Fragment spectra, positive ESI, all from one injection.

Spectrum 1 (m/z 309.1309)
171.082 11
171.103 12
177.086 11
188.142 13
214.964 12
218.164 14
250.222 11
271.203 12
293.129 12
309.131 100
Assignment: Ion formula C14H22NaO6+; adduct and structure open. This ion alone may not settle the call. RT 4.6 min.

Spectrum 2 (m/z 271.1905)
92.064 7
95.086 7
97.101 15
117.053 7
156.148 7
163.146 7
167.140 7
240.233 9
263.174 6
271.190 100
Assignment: Best ion formula, uncertain: C15H27O4+. RT 4.6 min.

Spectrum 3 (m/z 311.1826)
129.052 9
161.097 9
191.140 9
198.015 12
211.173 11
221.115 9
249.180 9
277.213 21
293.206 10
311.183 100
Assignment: No confident formula. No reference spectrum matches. RT 4.6 min.

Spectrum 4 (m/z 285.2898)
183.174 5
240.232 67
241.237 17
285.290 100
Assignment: C17H37N2O+; most likely C17H36N2O as [M+H]+. No structure assigned. This scan alone may not settle the call. RT 4.6 min.
Peak formulas, by exact mass: m/z 285.290 C17H37N2O+ precursor; m/z 240.232 C15H30NO+ (C2H7N lost); m/z 183.174 C12H23O+ (C5H14N2 lost)
Possible structures for C17H36N2O [M+H]+ (probability): N-[2-(dimethylamino)ethyl]tridecanamide, CCCCCCCCCCCCC(=O)NCCN(C)C (0.06); N-[3-(Dimethylamino)propyl]dodecanamide, CCCCCCCCCCCC(=O)NCCCN(C)C (0.04); N-[3-(ethylamino)propyl]dodecanamide, CCCCCCCCCCCC(=O)NCCCNCC (0.04); other (0.86)

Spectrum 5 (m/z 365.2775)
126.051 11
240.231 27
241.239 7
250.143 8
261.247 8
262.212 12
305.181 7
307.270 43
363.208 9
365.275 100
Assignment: [M+Na]+ of C19H38N2O3; a weak lead is Lauramidopropyl betaine, CCCCCCCCCCCC(=O)NCCC[N+](C)(C)CC(=O)[O-] or something close to it. RT 4.7 min.
Peak formulas, by exact mass: m/z 365.275 C19H38N2NaO3+ precursor; m/z 307.270 C17H36N2NaO+ (C2H2O2 lost); m/z 262.212 C15H29NNaO+ (C4H9NO2 lost); m/z 250.143 C12H21NNaO3+ (C7H17N lost); m/z 240.231 C15H30NO+ (C4H8NNaO2 lost); m/z 126.051 C4H9NNaO2+
Possible structures for C19H38N2O3 [M+Na]+ (probability): Lauramidopropyl betaine, CCCCCCCCCCCC(=O)NCCC[N+](C)(C)CC(=O)[O-] (0.58); other (0.42)

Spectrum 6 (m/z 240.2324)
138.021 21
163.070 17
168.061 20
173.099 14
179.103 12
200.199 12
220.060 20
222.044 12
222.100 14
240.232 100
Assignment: Best ion formula, uncertain: C15H30NO+. This scan alone may not settle the call. RT 4.7 min.

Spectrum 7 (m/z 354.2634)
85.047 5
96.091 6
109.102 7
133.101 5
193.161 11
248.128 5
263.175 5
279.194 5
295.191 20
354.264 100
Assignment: Best ion formula, uncertain: C20H36NO4+. RT 4.7 min.

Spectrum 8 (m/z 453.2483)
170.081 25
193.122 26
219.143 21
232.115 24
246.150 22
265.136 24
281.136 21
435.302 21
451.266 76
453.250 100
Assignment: No confident formula. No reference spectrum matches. RT 4.7 min.

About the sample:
Species: Homo sapiens
Instrument: maXis
Time: Week 8
Method: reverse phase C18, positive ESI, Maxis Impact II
Clinical group: healthy
Material: skin swab, armpit
Dataset: Lululemon clothes study
